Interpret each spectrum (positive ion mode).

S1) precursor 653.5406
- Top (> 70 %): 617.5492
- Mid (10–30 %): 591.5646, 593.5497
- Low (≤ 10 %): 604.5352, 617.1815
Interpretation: Reads as inorganic or metal-containing ion. Estimated probability 0.65. Retention time: 655 s.

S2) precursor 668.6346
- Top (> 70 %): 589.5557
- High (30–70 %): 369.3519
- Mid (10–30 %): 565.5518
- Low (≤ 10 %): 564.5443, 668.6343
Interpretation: Ion formula probably C45H82NO2+. Likely class: Steroids and steroid derivatives. Estimated probability 0.81. Retention time: 657 s.
Annotated peaks: 369.3519 C27H45+; 589.5557 C42H71N+•; 668.6343 C45H82NO2+ precursor

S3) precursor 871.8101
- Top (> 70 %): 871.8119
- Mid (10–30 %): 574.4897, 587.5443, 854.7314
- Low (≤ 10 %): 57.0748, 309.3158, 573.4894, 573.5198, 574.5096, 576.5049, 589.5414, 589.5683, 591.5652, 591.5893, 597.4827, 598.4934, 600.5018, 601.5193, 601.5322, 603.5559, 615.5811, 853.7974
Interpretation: Ion formula probably C57H107O5+. Retention time: 659 s.

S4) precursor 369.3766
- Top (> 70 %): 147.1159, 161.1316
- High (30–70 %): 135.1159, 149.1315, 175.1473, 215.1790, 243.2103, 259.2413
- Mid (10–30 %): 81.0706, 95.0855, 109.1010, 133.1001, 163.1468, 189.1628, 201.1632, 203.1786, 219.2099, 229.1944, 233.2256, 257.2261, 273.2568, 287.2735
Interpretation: Low-mass fragments fit 109.1010 C8H13+, 95.0855 C7H11+, 81.0706 C6H9+. No formula scored well. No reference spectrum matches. Retention time: 667 s.

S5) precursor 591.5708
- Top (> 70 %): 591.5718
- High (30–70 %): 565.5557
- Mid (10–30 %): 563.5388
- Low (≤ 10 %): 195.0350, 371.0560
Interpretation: Losses from the precursor: C2H4 to 563.5388. Formula candidates: C39H75O3+ (score 0.76, explains 56%). If right, neutral C39H74O3, [M+H]+. Under C39H75O3+: assigned ions: 565.5557 C37H73O3+, 563.5388 C37H71O3+. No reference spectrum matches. Retention time: 669 s.

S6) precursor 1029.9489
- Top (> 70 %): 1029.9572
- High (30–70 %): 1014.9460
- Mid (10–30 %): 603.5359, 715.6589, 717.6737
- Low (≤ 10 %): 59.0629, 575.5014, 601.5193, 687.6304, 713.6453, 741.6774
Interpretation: Ion formula probably C65H125N2O6+. Another ion of the same compound would help confirm this. Estimated probability 0.75. Retention time: 691 s.
Annotated peaks: 601.5193 C39H69O4+; 603.5359 C39H71O4+; 687.6304 C45H83O4+; 713.6453 C47H85O4+; 741.6774 C49H89O4+; 1029.9572 C65H125N2O6+ precursor

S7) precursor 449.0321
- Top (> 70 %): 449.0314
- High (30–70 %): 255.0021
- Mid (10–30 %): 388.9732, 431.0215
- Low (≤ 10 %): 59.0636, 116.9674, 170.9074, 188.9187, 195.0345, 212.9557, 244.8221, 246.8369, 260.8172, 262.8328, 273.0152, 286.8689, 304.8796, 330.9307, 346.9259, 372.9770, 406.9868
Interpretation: Reads as inorganic or metal-containing ion. Estimated probability 0.80. Retention time: 780 s.

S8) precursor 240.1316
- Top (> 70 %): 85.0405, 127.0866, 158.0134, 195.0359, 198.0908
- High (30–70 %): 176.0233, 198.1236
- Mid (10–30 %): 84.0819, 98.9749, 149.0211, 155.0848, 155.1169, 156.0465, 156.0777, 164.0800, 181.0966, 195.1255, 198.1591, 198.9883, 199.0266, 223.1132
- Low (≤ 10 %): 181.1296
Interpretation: Low-mass fragments fit 85.0405 C3H5N2O+. No formula scored well. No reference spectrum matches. Retention time: 795 s.

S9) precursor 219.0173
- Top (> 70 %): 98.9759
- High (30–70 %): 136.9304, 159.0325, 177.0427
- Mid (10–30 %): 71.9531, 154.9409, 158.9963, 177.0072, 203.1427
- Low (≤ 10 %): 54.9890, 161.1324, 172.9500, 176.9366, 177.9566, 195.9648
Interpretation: Reads as metal adduct ion. Estimated probability 0.66. Retention time: 809 s.

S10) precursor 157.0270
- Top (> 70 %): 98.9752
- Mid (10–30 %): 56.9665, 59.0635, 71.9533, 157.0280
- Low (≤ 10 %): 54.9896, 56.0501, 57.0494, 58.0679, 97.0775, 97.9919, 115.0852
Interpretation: Reads as inorganic or metal-containing ion. Estimated probability 0.80. Retention time: 815 s.

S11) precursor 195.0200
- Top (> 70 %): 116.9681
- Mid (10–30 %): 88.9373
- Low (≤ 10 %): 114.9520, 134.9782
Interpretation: Reads as inorganic or metal-containing ion. Estimated probability 0.80. Retention time: 818 s.

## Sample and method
Source: Rattus norvegicus
Study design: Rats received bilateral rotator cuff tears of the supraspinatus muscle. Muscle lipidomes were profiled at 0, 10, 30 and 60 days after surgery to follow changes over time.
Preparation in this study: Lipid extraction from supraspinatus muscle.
Material: supraspinatus muscle
Setting: right shoulder
Time: 30 days after surgery
Health: rotator cuff tear
Project: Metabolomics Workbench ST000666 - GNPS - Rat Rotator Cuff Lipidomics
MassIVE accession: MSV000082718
